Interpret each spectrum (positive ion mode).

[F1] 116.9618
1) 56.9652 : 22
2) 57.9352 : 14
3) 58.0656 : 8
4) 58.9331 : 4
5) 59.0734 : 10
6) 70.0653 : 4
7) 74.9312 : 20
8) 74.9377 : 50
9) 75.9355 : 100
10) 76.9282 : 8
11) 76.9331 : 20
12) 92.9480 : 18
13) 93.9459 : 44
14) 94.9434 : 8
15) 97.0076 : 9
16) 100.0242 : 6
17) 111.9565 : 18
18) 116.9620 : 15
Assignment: Reads as inorganic or metal-containing ion. Confidence 0.80. It comes off at 0.2 min.

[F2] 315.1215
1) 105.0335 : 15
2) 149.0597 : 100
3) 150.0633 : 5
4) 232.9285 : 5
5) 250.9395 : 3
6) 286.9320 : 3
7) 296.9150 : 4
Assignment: Likely Diethylene glycol dibenzoate, O=C(OCCOCCOC(=O)c1ccccc1)c1ccccc1 (C18H18O5, [M+H]+). Confidence 0.84. It comes off at 0.3 min.
Annotated peaks: 149.0597 = C9H9O2+ (C9H10O3 lost); 105.0335 = C7H5O+ benzoyl
Structure candidates for C18H18O5 [M+H]+, most likely first: Diethylene glycol dibenzoate, O=C(OCCOCCOC(=O)c1ccccc1)c1ccccc1 84%; none of these 16%

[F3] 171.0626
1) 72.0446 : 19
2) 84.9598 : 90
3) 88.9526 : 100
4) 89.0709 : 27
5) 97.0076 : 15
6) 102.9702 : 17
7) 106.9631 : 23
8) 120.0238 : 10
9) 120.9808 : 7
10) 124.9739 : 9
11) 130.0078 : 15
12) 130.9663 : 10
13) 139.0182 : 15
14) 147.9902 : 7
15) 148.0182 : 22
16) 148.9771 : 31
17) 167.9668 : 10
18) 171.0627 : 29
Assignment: Tentative composition C6H12NaO4+. This spectrum alone may not be enough to confirm it. Some main peaks are unassigned, so the spectrum may be mixed. It comes off at 0.3 min.

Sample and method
Acquired on: Q Exactive
Study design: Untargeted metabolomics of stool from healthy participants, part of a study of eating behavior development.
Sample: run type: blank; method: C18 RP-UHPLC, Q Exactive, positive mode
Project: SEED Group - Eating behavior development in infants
Keywords: Metabolomics
Accession: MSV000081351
